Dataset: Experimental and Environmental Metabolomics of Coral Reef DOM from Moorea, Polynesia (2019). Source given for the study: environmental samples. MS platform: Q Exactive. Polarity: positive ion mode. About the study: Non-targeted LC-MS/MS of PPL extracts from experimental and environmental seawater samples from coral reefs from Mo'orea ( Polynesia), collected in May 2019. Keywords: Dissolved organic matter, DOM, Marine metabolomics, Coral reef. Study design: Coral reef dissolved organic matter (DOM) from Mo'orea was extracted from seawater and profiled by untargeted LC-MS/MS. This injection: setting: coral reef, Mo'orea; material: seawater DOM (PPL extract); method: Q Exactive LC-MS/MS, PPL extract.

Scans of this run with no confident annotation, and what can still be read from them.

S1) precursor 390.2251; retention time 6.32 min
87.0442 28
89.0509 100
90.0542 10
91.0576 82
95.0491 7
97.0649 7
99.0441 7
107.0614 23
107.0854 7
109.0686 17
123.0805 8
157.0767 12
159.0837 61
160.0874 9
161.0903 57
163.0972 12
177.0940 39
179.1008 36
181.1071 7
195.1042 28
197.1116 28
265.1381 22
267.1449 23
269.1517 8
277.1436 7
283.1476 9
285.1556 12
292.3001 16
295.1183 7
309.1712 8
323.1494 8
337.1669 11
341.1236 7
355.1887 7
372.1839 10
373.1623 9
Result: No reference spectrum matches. No formula scored well. By mass alone: 123.0805 C8H11O+, 107.0854 C8H11+, 99.0441 C5H7O2+, 97.0649 C6H9O+, 95.0491 C6H7O+, 87.0442 C4H7O2+.

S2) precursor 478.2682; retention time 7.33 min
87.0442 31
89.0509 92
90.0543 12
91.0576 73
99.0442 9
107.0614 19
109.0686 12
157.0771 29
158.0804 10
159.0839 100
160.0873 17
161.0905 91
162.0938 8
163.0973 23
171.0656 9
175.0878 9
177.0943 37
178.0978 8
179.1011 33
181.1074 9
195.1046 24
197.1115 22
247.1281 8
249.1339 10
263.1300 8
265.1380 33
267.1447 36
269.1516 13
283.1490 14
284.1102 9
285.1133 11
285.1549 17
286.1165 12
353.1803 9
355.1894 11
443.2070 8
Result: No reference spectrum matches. No formula scored well. By mass alone: 171.0656 C8H11O4+, 99.0442 C5H7O2+, 87.0442 C4H7O2+.

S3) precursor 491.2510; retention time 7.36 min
81.0701 4 C6H9+
83.0492 3 C5H7O+
89.0599 4
93.0699 4 C7H9+
95.0492 4 C6H7O+
95.0856 5 C7H11+
97.0649 3 C6H9O+
105.0698 3 C8H9+
107.0856 5 C8H11+
109.0651 5 C7H9O+
109.1015 3 C8H13+
111.0806 3 C7H11O+
119.0856 5 C9H11+
121.0652 3 C8H9O+
121.1010 4 C9H13+
123.0805 5 C8H11O+
131.0859 3 C10H11+
133.1014 3 C10H13+
135.0807 5 C9H11O+
145.1017 3 C11H13+
147.0807 3 C10H11O+
149.0963 3 C10H13O+
157.1013 3 C12H13+
159.1172 3 C12H15+
161.0962 4 C11H13O+
165.0915 3 C10H13O2+
171.1174 3 C13H15+
173.0960 4 C12H13O+
175.1118 3 C12H15O+
203.0898 21
221.1003 15
293.1399 40
311.1508 23 C17H19N4O2+
383.1899 17
401.2016 15
491.2519 100 C24H35N4O7+ precursor
Result: Ion formula probably C24H35N4O7+. This spectrum alone may not be enough to confirm it. (p = 0.56)

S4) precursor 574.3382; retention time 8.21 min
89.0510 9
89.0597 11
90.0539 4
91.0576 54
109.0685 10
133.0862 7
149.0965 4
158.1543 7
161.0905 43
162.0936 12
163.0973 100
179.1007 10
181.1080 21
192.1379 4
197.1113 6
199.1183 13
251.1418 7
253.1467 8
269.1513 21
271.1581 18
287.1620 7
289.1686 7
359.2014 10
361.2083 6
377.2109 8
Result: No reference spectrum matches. No formula scored well. By mass alone: 158.1543 C9H20NO+, 133.0862 C6H13O3+, 89.0597 C4H9O2+.

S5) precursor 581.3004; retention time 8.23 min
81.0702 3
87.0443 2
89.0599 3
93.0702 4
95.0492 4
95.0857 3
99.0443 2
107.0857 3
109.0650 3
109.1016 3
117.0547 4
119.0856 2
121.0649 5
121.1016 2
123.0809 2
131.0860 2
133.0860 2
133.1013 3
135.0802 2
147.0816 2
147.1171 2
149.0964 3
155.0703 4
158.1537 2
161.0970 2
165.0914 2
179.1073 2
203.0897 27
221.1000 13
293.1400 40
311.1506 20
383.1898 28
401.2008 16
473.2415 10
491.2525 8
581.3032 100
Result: Ion formula probably C26H46NO13+. What was isolated is the M+1 isotope of that ion.

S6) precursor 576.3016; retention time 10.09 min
83.0493 7 C5H7O+
87.0442 5 C4H7O2+
89.0598 38 C4H9O2+
101.0598 10 C5H9O2+
111.0441 34 C6H7O2+
121.0648 15 C8H9O+
129.0547 17 C6H9O3+
133.0860 33 C6H13O3+
147.0653 5 C6H11O4+
165.0912 11 C10H13O2+
169.0861 19 C9H13O3+
177.1123 9 C8H17O4+
187.0966 100 C9H15O4+
209.1173 6 C12H17O3+
227.1278 21 C12H19O4+
315.1805 21 C16H27O6+
373.1861 23 C18H29O8+
427.3057 11 C24H43O6+
559.2755 53 C27H43O12+ loss of NH3
Result: Likely formula C27H42O12 ([M+NH4]+, ion C27H46NO12+). (p = 0.87)

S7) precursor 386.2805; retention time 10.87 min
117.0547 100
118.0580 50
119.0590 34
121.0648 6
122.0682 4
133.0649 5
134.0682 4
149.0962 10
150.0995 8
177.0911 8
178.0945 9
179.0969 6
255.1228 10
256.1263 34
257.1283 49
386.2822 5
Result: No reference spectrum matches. No formula scored well. By mass alone: 149.0962 C10H13O+, 121.0648 C8H9O+, 117.0547 C5H9O3+.
